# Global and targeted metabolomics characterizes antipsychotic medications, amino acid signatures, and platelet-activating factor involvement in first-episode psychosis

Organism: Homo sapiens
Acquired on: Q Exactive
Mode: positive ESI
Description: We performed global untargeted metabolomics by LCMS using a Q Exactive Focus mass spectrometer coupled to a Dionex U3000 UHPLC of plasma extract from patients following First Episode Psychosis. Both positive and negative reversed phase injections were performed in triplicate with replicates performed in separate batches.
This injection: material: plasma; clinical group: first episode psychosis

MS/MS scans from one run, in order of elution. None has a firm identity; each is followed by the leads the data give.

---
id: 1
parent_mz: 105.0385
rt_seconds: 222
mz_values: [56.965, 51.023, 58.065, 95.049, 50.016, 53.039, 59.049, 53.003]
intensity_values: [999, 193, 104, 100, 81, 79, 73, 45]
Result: Fragments with one fitting formula: 59.049 C3H7O+.

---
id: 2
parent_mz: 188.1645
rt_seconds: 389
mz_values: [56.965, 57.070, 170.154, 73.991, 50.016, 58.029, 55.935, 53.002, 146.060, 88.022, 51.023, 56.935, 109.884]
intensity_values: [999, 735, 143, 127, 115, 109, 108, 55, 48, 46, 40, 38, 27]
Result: Ion C10H22NO2+, likely [M+H]+ of C10H21NO2; structure open. Much of the strong signal is not assigned to this ion.

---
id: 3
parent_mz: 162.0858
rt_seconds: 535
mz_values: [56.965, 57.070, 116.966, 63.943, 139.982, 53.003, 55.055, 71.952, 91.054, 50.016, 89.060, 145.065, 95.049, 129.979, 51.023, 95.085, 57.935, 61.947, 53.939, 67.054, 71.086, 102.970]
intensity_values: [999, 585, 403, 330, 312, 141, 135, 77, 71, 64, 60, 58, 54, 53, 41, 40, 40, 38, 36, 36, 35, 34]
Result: Fragments with one fitting formula: 89.060 C4H9O2+.

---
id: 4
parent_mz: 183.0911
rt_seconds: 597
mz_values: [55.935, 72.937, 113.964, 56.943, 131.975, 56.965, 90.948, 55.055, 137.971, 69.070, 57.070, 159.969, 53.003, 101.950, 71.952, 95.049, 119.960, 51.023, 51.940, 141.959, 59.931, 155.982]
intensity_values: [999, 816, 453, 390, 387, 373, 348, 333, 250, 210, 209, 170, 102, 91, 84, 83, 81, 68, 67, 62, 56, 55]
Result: Best ion formula, uncertain: C12H11N2+. This spectrum alone may not be enough to confirm it. Much of the strong signal is not assigned to this ion.

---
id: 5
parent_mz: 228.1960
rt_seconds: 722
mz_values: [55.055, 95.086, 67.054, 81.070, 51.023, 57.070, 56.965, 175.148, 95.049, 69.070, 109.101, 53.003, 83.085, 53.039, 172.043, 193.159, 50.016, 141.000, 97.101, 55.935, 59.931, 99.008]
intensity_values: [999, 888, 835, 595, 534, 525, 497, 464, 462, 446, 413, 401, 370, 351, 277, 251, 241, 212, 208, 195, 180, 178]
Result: Best ion formula, uncertain: C13H26NO2+. Estimated probability 0.87.
Assigned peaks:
  50.016 C4H2+•
  51.023 C4H3+ loss of C9H23NO2
  53.003 C3HO+ loss of C10H25NO
  53.039 C4H5+ loss of C9H21NO2
  55.055 C4H7+ loss of C9H19NO2
  57.070 C4H9+ loss of C9H17NO2
  67.054 C5H7+ loss of C8H19NO2
  69.070 C5H9+ loss of C8H17NO2
  81.070 C6H9+ loss of C7H17NO2
  83.085 C6H11+ loss of C7H15NO2
  95.049 C6H7O+ loss of C7H19NO
  95.086 C7H11+ loss of C6H15NO2
  97.101 C7H13+ loss of C6H13NO2
  109.101 C8H13+ loss of C5H13NO2
  175.148 C13H19+ loss of 2 H2O + NH3
  193.159 C13H21O+ loss of H2O + NH3

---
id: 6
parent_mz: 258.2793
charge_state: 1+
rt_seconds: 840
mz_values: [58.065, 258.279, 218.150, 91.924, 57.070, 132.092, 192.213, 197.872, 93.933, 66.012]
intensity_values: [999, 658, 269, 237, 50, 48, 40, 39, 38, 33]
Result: Best ion formula, uncertain: C16H36NO+. Estimated probability 0.87.
Assigned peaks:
  57.070 C4H9+
  58.065 C3H8N+
  258.279 C16H36NO+ (precursor)
